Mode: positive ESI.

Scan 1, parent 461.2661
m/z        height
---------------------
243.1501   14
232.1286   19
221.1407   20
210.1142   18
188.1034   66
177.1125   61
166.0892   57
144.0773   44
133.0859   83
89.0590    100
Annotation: Small ions: 133.0859 C6H13O3+, 89.0590 C4H9O2+. Formula: undetermined. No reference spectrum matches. tR 3.2 min.

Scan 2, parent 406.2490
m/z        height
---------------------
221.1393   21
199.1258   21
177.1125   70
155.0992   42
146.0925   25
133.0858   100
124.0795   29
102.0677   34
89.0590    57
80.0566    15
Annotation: Small ions: 133.0858 C6H13O3+, 89.0590 C4H9O2+. Formula: undetermined. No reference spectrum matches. tR 3.1 min.

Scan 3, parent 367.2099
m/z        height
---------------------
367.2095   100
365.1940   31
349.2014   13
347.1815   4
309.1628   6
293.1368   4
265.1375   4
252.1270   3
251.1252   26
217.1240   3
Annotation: Composition C18H32NaO6+; not identified further. A better scan would help confirm this. tR 3.2 min.

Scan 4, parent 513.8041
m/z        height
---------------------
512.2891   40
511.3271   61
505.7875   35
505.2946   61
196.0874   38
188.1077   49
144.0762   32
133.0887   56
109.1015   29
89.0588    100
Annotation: Small ions: 144.0762 C5H10N3O2+, 109.1015 C8H13+. Formula: undetermined. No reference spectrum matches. tR 3.3 min.

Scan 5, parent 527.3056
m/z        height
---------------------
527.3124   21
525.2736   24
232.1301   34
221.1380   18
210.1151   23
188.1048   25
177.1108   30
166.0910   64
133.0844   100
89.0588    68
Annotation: Best ion formula, uncertain: C24H47O12+. A better scan would help confirm this. tR 3.3 min.

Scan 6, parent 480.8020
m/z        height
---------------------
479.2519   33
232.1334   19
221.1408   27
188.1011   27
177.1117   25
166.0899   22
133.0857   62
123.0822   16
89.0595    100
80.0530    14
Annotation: Small ions: 133.0857 C6H13O3+, 89.0595 C4H9O2+. Formula: undetermined. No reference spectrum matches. tR 3.3 min.

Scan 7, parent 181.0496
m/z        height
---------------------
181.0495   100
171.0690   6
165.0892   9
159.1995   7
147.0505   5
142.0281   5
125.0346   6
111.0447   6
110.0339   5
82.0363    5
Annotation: Best ion formula, uncertain: C9H9O4+. A better scan would help confirm this. tR 3.1 min.

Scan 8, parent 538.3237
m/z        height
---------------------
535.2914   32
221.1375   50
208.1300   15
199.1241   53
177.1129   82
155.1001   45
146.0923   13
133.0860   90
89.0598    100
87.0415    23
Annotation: Small ions: 146.0923 C5H12N3O2+, 133.0860 C6H13O3+, 89.0598 C4H9O2+. Formula: undetermined. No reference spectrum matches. tR 3.4 min.

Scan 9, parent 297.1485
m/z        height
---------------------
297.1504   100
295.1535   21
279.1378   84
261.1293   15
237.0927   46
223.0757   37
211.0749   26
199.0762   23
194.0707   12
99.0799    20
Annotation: Neutral losses: H2O to 279.1378. Formula: undetermined. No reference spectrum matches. tR 3.2 min.

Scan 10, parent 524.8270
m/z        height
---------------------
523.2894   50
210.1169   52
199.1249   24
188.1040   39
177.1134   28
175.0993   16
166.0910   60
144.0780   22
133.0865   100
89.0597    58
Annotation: Small ions: 89.0597 C4H9O2+. Formula: undetermined. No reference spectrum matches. tR 3.3 min.

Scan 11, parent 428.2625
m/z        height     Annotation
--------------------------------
265.1683   12
221.1377   22         C10H21O5+
178.1181   12
177.1113   79         C8H17O4+
155.0999   33
146.0972   17
133.0865   100        C6H13O3+
124.0813   30
89.0597    61         C4H9O2+
80.0546    20
Annotation: Best ion formula, uncertain: C22H38NO7+. A better scan would help confirm this. tR 3.2 min.

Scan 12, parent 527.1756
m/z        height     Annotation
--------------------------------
344.1053   2
343.1017   19         C15H19O9+
325.0910   7          C15H17O8+
199.0599   12         C9H11O5+
186.0833   2
185.0808   26         C9H13O4+
182.0523   12
181.0495   100        C9H9O4+
153.0541   6          C8H9O3+
140.0457   2
Annotation: Tentatively COc1cc(C(=O)OCC2OC(Oc3cc(OC)c(OC)c(OC)c3)C(O)C(O)C2O)cc(OC)c1O or a related isomer (C24H30O13, [M+H]+). tR 3.1 min.
Ranked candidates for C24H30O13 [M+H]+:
  COc1cc(C(=O)OCC2OC(Oc3cc(OC)c(OC)c(OC)c3)C(O)C(O)C2O)cc(OC)c1O, p=12%
  COc1cc(OC)c(OC2OC(COC(=O)c3cc(OC)c(O)c(OC)c3)C(O)C(O)C2O)c(OC)c1 (in silico), p=4%
  something else, p=84%

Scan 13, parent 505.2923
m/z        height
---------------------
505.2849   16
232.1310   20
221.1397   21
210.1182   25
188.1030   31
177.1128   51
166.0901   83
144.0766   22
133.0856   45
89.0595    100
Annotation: Small ions: 144.0766 C5H10N3O2+, 133.0856 C6H13O3+, 89.0595 C4H9O2+. Formula: undetermined. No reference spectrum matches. tR 3.3 min.

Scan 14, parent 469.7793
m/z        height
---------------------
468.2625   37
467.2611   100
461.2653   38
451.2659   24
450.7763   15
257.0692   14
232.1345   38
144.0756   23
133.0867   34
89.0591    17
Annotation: Small ions: 89.0591 C4H9O2+. Formula: undetermined. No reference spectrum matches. tR 3.2 min.

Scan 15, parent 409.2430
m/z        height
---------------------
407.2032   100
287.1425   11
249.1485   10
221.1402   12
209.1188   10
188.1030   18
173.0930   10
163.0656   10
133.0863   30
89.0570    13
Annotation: Best ion formula, uncertain: C19H37O9+. A better scan would help confirm this. tR 3.3 min.

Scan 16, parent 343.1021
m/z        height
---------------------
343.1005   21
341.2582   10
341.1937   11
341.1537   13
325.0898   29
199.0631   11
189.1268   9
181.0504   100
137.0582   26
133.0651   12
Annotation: Best ion formula, uncertain: C15H19O9+. tR 3.1 min.

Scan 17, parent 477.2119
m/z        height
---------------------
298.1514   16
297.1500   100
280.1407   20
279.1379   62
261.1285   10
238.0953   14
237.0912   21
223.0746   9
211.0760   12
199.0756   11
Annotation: Composition C25H33O9+; not identified further. A better scan would help confirm this. tR 3.1 min.

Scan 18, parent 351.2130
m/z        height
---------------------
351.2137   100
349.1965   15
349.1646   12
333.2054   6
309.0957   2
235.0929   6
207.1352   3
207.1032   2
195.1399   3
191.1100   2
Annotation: Formula: undetermined. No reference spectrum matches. tR 3.2 min.

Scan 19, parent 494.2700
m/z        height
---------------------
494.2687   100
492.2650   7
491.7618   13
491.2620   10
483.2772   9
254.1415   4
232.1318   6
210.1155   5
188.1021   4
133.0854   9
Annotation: Best ion formula, uncertain: C24H41NNaO8+. This ion alone may not settle the call. tR 3.3 min.

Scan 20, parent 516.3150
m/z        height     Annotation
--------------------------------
243.1549   11
221.1396   31         C13H19NO2+•
199.1252   56
177.1115   82         C8H17O4+
155.0985   31
146.0939   11
133.0858   100        C6H13O3+
124.0812   24
89.0588    80         C4H9O2+
87.0462    11
Annotation: Best ion formula, uncertain: C26H46NO9+. A better scan would help confirm this. tR 3.3 min.

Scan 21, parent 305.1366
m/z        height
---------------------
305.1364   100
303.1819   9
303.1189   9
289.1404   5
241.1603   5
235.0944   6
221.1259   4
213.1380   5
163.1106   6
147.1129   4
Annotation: Best ion formula, uncertain: C15H22NaO5+. tR 3.2 min.

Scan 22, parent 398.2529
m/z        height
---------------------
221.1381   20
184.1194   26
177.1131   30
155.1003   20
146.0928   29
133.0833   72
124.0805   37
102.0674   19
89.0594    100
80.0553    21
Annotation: Best ion formula, uncertain: C21H36NO6+. Some main peaks are unassigned, so the spectrum may be mixed. tR 3.3 min.

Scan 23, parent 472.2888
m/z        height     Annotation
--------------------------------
470.2497   12
221.1373   30         C10H21O5+
199.1250   23
177.1122   91         C8H17O4+
155.0982   41
146.0954   17         C10H12N+
133.0860   88         C6H13O3+
124.0809   15
89.0591    100        C4H9O2+
80.0547    15
Annotation: Best ion formula, uncertain: C24H42NO8+. A better scan would help confirm this. tR 3.2 min.

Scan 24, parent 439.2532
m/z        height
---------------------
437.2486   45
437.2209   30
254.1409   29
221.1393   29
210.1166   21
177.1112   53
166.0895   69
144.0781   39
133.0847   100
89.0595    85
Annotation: Small ions: 89.0595 C4H9O2+. Formula: undetermined. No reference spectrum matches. tR 3.2 min.

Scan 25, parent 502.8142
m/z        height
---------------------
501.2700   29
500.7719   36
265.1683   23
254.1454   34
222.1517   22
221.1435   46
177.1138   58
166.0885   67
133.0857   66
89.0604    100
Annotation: Small ions: 133.0857 C6H13O3+. Formula: undetermined. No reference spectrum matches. tR 3.3 min.

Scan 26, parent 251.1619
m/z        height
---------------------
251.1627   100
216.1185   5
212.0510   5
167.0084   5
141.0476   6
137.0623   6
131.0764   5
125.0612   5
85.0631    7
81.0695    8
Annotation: Best ion formula, uncertain: C13H24NaO3+. A better scan would help confirm this. tR 3.2 min.

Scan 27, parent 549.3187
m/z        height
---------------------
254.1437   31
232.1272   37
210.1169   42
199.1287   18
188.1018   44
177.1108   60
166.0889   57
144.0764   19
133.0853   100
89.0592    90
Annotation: Small ions: 144.0764 C5H10N3O2+, 89.0592 C4H9O2+. Formula: undetermined. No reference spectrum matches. tR 3.4 min.

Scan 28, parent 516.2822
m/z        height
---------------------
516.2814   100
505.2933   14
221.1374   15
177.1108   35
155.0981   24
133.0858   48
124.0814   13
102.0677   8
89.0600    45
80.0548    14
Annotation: Best ion formula, uncertain: C22H46NO10S+. A better scan would help confirm this. tR 3.3 min.

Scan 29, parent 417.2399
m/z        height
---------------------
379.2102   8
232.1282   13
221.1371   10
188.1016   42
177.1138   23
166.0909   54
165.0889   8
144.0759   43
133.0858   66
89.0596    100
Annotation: Small ions: 144.0759 C5H10N3O2+, 133.0858 C6H13O3+, 89.0596 C4H9O2+. Formula: undetermined. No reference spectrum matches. tR 3.1 min.

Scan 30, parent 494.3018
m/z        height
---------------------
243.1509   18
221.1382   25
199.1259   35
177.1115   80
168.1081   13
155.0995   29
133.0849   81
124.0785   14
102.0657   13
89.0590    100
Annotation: Small ions: 102.0657 C3H8N3O+, 89.0590 C4H9O2+. Formula: undetermined. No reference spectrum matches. tR 3.3 min.

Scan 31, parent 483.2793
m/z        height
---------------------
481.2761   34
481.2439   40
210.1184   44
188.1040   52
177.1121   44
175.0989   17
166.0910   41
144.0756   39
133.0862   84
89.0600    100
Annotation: Small ions: 133.0862 C6H13O3+, 89.0600 C4H9O2+. Formula: undetermined. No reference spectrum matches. tR 3.2 min.

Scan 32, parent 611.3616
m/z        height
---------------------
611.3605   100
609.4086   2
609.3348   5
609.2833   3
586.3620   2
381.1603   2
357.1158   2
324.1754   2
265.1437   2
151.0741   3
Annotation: Best ion formula, uncertain: C27H56NaO13+. This ion alone may not settle the call. tR 3.2 min.

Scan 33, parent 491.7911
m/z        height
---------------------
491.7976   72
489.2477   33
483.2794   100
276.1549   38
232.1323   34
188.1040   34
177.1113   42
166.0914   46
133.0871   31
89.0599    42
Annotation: Small ions: 89.0599 C4H9O2+. Formula: undetermined. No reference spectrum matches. tR 3.3 min.

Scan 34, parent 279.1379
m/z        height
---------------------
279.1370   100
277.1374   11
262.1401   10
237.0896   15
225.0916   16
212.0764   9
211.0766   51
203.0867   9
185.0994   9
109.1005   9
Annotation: Neutral losses: C3H6 to 237.0896. Small ions: 109.1005 C8H13+. Formula: undetermined. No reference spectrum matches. tR 3.3 min.
